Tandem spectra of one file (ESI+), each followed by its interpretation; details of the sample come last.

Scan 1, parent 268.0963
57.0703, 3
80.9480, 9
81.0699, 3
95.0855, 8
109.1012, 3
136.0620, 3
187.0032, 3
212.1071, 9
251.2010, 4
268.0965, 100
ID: Tentative composition C16H14NO3+. This scan alone may not settle the call. It comes off at 252 s.

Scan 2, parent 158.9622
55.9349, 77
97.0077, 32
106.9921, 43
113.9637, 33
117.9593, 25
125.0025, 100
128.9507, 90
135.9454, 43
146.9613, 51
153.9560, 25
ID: Reads as inorganic or metal-containing ion. (p = 0.80). It comes off at 258 s.

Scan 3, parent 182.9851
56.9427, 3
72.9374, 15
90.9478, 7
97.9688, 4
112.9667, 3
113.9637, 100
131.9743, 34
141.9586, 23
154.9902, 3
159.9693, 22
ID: Reads as inorganic or metal-containing ion. (p = 0.80). It comes off at 261 s.

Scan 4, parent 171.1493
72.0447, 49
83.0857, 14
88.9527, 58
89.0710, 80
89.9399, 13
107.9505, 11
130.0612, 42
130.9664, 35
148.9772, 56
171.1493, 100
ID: Ion C9H19N2O+, likely [M+H]+ of C9H18N2O; structure open. It comes off at 261 s.

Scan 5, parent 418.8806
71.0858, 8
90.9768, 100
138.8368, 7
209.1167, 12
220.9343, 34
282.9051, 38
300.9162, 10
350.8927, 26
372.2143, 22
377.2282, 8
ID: Reads as inorganic or metal-containing ion. (p = 0.80). It comes off at 263 s.

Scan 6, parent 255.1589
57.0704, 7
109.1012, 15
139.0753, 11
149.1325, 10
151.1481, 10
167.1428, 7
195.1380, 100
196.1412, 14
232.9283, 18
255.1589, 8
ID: Ion C14H23O4+, likely [M+H]+ of C14H22O4; structure open. (p = 0.90). It comes off at 248 s.
Annotated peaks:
- 57.0704 C4H9+
- 109.1012 C8H13+
- 139.0753 C8H11O2+
- 149.1325 C11H17+
- 151.1481 C11H19+
- 167.1428 C11H19O+ (loss of C3H4O3)
- 195.1380 C12H19O2+ (loss of C2H4O2)
- 255.1589 C14H23O4+ (precursor)

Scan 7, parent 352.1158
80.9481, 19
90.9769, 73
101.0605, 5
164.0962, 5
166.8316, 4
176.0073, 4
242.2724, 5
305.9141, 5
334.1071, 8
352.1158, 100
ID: Tentative composition C18H19NNaO5+. This ion alone may not settle the call. It comes off at 246 s.

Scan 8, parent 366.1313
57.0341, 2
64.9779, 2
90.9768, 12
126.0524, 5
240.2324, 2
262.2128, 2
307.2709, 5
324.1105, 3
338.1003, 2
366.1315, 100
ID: Ion formula C19H21NNaO5+; adduct and structure open. This ion alone may not settle the call. It comes off at 254 s.

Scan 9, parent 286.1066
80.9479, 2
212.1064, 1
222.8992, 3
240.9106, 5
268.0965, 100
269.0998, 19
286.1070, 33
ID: Likely Coumarin 343, O=C(O)c1cc2cc3c4c(c2oc1=O)CCCN4CCC3 (C16H15NO4, [M+H]+). (p = 0.81). It comes off at 251 s.
Annotated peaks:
- 268.0965 C16H14NO3+ (loss of H2O)
- 286.1070 C16H16NO4+ (precursor)
Structure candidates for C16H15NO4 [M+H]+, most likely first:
- Coumarin 343, O=C(O)c1cc2cc3c4c(c2oc1=O)CCCN4CCC3, p=81%
- something else, p=19%

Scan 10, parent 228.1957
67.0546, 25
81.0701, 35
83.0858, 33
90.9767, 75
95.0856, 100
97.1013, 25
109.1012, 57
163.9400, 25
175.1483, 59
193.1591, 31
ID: Tentative composition C13H26NO2+. (p = 0.78). It comes off at 250 s.
Annotated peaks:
- 67.0546 C5H7+
- 81.0701 C6H9+
- 83.0858 C6H11+
- 95.0856 C7H11+
- 97.1013 C7H13+
- 109.1012 C8H13+
- 175.1483 C13H19+ (loss of 2 H2O + NH3)
- 193.1591 C13H21O+ (loss of H2O + NH3)

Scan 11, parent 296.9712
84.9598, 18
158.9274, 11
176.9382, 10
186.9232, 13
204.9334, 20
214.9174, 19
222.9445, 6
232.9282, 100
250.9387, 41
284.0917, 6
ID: Reads as inorganic or metal-containing ion. (p = 0.80). It comes off at 260 s.

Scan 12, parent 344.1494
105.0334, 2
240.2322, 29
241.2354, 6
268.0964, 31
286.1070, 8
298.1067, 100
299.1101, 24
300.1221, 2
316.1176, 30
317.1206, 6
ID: Ion C19H22NO5+, likely [M+H]+ of C19H21NO5; structure open. (p = 0.87). It comes off at 254 s.
Annotated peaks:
- 268.0964 C16H14NO3+ (loss of C3H8O2)
- 286.1070 C16H16NO4+ (loss of C3H6O)
- 298.1067 C17H16NO4+ (loss of C2H6O)
- 316.1176 C17H18NO5+ (loss of C2H4)

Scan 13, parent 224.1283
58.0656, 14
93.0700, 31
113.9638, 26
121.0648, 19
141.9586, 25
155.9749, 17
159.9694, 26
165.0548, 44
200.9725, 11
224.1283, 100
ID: Tentative composition C12H18NO3+. It comes off at 252 s.

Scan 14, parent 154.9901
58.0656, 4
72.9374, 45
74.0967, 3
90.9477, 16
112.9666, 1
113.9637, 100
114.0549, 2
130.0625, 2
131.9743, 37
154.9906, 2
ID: Reads as inorganic or metal-containing ion. (p = 0.80). It comes off at 258 s.

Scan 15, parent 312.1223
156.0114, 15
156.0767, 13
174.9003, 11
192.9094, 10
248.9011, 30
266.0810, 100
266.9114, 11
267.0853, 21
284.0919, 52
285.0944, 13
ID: Tentative composition C16H19NNaO4+. This ion alone may not settle the call. It comes off at 252 s.

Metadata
Sample origin: Mus musculus
Acquired on: Q Exactive
Sample: run type: standard; material: feces; strain: C57BL/6N; method: C18 UHPLC, Q Exactive, positive mode
Title: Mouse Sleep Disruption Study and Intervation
Tags: Sleep Disruption
